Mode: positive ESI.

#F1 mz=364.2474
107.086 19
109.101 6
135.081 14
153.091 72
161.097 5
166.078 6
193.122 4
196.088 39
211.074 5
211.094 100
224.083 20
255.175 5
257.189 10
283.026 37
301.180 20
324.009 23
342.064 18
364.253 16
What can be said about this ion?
Best ion formula, uncertain: C21H34NO4+. RT = 332 s

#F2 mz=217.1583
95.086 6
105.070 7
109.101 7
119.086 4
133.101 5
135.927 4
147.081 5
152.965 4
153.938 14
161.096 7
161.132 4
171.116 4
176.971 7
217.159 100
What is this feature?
The ion is C15H21O+. RT = 368 s.
Fragment ions: 217.159 C15H21O+ (precursor) | 171.116 C13H15+ (C2H6O lost) | 161.132 C12H17+ (C3H4O lost) | 161.096 C11H13O+ (C4H8 lost) | 147.081 C10H11O+ (C5H10 lost) | 133.101 C10H13+ (C5H8O lost) | 119.086 C9H11+ (C6H10O lost) | 109.101 C8H13+ | 105.070 C8H9+ | 95.086 C7H11+

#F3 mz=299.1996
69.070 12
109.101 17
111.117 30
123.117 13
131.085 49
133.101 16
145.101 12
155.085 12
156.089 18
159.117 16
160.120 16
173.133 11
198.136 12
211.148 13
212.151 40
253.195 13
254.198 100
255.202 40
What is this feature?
The ion is C20H27O2+. Some main peaks are unassigned, so the spectrum may be mixed. RT = 356 s

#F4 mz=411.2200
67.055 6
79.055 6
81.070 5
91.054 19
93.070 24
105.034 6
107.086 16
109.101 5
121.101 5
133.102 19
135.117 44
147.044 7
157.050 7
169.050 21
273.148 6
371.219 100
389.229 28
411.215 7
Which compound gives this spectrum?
Low-mass fragments fit 169.050 C8H9O4+, 135.117 C10H15+, 133.102 C10H13+, 121.101 C9H13+, 109.101 C8H13+, 107.086 C8H11+, 93.070 C7H9+, 91.054 C7H7+, 81.070 C6H9+, 79.055 C6H7+, 67.055 C5H7+. Often a marker: 91.054 (benzyl or tropylium); isomers are possible. RT = 369 s

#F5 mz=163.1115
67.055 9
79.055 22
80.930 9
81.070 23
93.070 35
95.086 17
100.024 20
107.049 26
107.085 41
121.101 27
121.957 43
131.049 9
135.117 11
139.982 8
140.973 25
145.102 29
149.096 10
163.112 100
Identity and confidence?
The ion is C11H15O+. This scan alone may not settle the call. RT = 380 s.
Fragment ions: 163.112 C11H15O+ (precursor) | 149.096 C10H13O+ (CH2 lost) | 145.102 C11H13+ (H2O lost) | 135.117 C10H15+ (CO lost) | 121.101 C9H13+ (C2H2O lost) | 107.085 C8H11+ (C3H4O lost) | 107.049 C7H7O+ (C4H8 lost) | 95.086 C7H11+ (C4H4O lost) | 93.070 C7H9+ (C4H6O lost) | 81.070 C6H9+ (C5H6O lost) | 79.055 C6H7+ (C5H8O lost) | 67.055 C5H7+ (C6H8O lost)

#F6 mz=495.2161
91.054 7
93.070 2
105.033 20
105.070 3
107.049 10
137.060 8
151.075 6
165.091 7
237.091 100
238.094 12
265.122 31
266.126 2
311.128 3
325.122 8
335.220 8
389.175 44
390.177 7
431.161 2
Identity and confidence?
Low-mass fragments fit 165.091 C10H13O2+, 137.060 C8H9O2+, 107.049 C7H7O+, 91.054 C7H7+. RT = 330 s

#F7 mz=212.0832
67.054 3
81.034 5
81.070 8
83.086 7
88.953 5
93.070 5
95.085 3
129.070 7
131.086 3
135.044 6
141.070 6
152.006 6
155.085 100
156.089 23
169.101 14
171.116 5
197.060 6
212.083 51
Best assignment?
Low-mass fragments fit 155.085 C12H11+, 141.070 C11H9+, 129.070 C10H9+, 93.070 C7H9+, 83.086 C6H11+, 81.070 C6H9+. RT = 332 s

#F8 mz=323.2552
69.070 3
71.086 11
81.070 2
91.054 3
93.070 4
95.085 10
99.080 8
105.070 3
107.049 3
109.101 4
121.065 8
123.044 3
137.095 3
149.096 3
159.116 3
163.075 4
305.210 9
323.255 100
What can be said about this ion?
Best ion formula, uncertain: C18H36NaO3+. Another ion of the same compound would help confirm this. RT = 343 s.
Fragment ions: 323.255 C18H36NaO3+ (precursor) | 137.095 C9H13O+ | 109.101 C8H13+ | 105.070 C8H9+ | 99.080 C6H11O+ | 95.085 C7H11+ | 93.070 C7H9+ | 91.054 C7H7+ | 81.070 C6H9+ | 71.086 C5H11+ | 69.070 C5H9+

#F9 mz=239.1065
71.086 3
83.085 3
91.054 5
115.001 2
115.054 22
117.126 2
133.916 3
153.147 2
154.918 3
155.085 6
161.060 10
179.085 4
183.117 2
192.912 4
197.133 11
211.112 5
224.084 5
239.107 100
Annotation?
Best ion formula, uncertain: C16H15O2+. RT = 347 s.
Fragment ions: 239.107 C16H15O2+ (precursor) | 224.084 C15H12O2+• | 211.112 C15H15O+ (CO lost) | 183.117 C14H15+ (C2O2 lost) | 179.085 C14H11+ (C2H4O2 lost) | 161.060 C10H9O2+ (C6H6 lost) | 155.085 C12H11+ (C4H4O2 lost) | 115.054 C9H7+ | 91.054 C7H7+

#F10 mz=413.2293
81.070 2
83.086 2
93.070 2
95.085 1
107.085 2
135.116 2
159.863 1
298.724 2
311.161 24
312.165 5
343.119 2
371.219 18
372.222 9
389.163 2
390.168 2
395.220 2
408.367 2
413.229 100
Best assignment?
Tentatively Mevastatin, CCC(C)C(=O)OC1CCC=C2C=CC(C)C(CCC3CC(O)CC(=O)O3)C21 or a related isomer (C23H34O5, [M+Na]+). RT = 365 s.
Chance of each structure for C23H34O5 [M+Na]+: Mevastatin, CCC(C)C(=O)OC1CCC=C2C=CC(C)C(CCC3CC(O)CC(=O)O3)C21: 39% | CCC(C)C(=O)OC1CCC=C2C=CC(C)C(CCC3CC(=O)CC(O)O3)C21: 4% | none of these: 57%
Fragment ions: 413.229 C23H34NaO5+ (precursor) | 395.220 C23H32NaO4+ (H2O lost) | 371.219 C21H32NaO4+ (C2H2O lost) | 311.161 C18H24NaO3+ | 135.116 C10H15+ | 107.085 C8H11+ | 95.085 C7H11+ | 93.070 C7H9+ | 83.086 C6H11+ | 81.070 C6H9+

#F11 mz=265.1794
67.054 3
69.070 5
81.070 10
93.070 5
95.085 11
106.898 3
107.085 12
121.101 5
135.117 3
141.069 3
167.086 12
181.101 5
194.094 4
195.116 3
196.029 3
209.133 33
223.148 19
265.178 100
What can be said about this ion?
Best ion formula, uncertain: C16H25O3+. RT = 376 s.
Fragment ions: 265.178 C16H25O3+ (precursor) | 195.116 C15H15+ (CH10O3 lost) | 194.094 C11H14O3+• | 181.101 C14H13+ (C2H12O3 lost) | 167.086 C13H11+ (C3H14O3 lost) | 135.117 C10H15+ | 121.101 C9H13+ | 107.085 C8H11+ | 95.085 C7H11+ | 93.070 C7H9+ | 81.070 C6H9+ | 69.070 C5H9+ | 67.054 C5H7+

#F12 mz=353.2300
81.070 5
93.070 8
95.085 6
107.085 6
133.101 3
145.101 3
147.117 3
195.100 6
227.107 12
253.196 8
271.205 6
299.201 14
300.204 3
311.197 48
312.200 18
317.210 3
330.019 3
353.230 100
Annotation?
Low-mass fragments fit 147.117 C11H15+, 145.101 C11H13+, 133.101 C10H13+, 107.085 C8H11+, 95.085 C7H11+, 93.070 C7H9+, 81.070 C6H9+. RT = 332 s

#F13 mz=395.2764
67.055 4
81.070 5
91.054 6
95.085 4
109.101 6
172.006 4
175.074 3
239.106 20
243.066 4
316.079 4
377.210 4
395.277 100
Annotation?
Low-mass fragments fit 109.101 C8H13+, 95.085 C7H11+, 91.054 C7H7+, 81.070 C6H9+, 67.055 C5H7+. Often a marker: 91.054 (benzyl or tropylium); isomers are possible. RT = 361 s

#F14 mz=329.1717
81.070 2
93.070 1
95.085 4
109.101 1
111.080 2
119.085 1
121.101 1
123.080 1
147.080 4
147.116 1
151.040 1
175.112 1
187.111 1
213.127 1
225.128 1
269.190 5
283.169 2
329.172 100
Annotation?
The ion is C18H26NaO4+. Another ion of the same compound would help confirm this. RT = 356 s.
Fragment ions: 329.172 C18H26NaO4+ (precursor) | 225.128 C16H17O+ | 213.127 C15H17O+ | 187.111 C13H15O+ | 175.112 C12H15O+ | 151.040 C8H7O3+ | 147.116 C11H15+ | 147.080 C10H11O+ | 123.080 C8H11O+ | 121.101 C9H13+ | 119.085 C9H11+ | 111.080 C7H11O+ | 109.101 C8H13+ | 95.085 C7H11+ | 93.070 C7H9+ | 81.070 C6H9+

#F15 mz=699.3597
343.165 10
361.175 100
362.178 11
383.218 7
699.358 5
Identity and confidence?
Tentative formulas, best first: C39H52N2NaO8+, score 0.15. RT = 356 s

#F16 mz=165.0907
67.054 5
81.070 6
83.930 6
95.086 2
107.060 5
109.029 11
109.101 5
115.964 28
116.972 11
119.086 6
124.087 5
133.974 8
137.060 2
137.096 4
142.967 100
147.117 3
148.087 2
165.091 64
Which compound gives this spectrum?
The ion is C10H13O2+. This scan alone may not settle the call. Some main peaks are unassigned, so the spectrum may be mixed. RT = 375 s

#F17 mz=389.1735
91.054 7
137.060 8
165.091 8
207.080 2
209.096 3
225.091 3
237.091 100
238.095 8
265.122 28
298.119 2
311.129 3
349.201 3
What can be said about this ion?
Tentative formulas, best first: C25H25O4+, score 0.72; C17H29N2O6S+, score 0.19. If C25H25O4+: fragment formulas: 265.122 C18H17O2+, 237.091 C16H13O2+, 165.091 C10H13O2+, 137.060 C8H9O2+, 91.054 C7H7+. RT = 330 s

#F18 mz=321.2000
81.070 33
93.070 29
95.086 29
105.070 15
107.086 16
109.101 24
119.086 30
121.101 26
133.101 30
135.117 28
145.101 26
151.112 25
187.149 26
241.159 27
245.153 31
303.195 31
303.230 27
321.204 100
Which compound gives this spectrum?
Low-mass fragments fit 151.112 C10H15O+, 145.101 C11H13+, 135.117 C10H15+, 133.101 C10H13+, 121.101 C9H13+, 119.086 C9H11+, 109.101 C8H13+, 107.086 C8H11+, 105.070 C8H9+, 95.086 C7H11+, 93.070 C7H9+, 81.070 C6H9+. RT = 334 s

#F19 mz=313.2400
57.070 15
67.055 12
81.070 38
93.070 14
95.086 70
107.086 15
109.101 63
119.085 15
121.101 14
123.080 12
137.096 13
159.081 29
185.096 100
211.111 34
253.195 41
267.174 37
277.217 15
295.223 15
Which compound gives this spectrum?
Low-mass fragments fit 121.101 C9H13+, 109.101 C8H13+, 107.086 C8H11+, 95.086 C7H11+, 93.070 C7H9+, 81.070 C6H9+, 67.055 C5H7+, 57.070 C4H9+. RT = 359 s

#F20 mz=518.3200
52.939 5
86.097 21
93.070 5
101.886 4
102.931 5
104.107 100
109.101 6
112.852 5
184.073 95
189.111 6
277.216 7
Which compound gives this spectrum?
Best ion formula, uncertain: C24H50NNaO7P+. The call may need more than this one scan. RT = 344 s.
Fragment ions: 277.216 C18H29O2+ | 189.111 C9H17O4+ | 109.101 C8H13+ | 104.107 C5H14NO+ | 93.070 C7H9+ | 86.097 C5H12N+

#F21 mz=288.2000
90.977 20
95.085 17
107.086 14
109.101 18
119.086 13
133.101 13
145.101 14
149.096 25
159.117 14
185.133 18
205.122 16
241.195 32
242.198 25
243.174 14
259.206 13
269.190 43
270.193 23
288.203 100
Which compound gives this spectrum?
Low-mass fragments fit 109.101 C8H13+, 95.085 C7H11+. RT = 375 s

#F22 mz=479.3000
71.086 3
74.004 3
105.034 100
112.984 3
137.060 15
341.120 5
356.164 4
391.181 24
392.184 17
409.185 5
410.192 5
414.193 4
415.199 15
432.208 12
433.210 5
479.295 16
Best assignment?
Tentative formulas, best first: C27H43O7+, score 0.29. Low-mass fragments fit 137.060 C8H9O2+. RT = 341 s

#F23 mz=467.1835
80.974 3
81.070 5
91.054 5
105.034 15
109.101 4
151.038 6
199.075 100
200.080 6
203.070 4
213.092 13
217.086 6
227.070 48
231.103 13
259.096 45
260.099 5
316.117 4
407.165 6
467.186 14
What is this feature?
Low-mass fragments fit 151.038 C8H7O3+, 91.054 C7H7+. RT = 333 s

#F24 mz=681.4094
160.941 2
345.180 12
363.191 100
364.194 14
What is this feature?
Tentative formulas, best first: C31H61N4O10S+, score 0.26; C39H57N2O8+, score 0.10. RT = 376 s

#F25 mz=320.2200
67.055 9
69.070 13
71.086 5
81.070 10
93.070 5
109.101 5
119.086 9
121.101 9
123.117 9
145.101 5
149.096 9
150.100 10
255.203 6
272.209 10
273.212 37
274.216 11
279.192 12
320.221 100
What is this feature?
Low-mass fragments fit 145.101 C11H13+, 123.117 C9H15+, 121.101 C9H13+, 119.086 C9H11+, 109.101 C8H13+, 93.070 C7H9+, 81.070 C6H9+, 71.086 C5H11+, 69.070 C5H9+, 67.055 C5H7+. RT = 367 s

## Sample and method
Mass spectrometer: Q Exactive
Preparation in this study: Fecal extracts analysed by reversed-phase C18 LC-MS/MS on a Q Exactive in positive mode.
Run type: medium control
Data set: ONR Primary - Rat - fecal
Tags: ONR, Stool, metabolomics, sleep, GNPS
